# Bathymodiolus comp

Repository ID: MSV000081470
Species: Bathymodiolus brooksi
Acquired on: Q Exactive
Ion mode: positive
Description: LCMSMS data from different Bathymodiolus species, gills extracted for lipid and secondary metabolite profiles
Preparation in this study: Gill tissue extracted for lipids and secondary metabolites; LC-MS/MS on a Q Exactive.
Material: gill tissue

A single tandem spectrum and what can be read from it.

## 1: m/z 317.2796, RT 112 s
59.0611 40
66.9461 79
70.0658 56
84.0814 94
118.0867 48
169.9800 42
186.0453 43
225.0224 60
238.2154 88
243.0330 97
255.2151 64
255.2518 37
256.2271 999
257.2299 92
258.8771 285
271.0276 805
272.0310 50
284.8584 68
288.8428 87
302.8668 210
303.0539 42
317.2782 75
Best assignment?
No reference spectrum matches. No formula scored well. Low-mass fragments fit 84.0814 C5H10N+, 70.0658 C4H8N+.
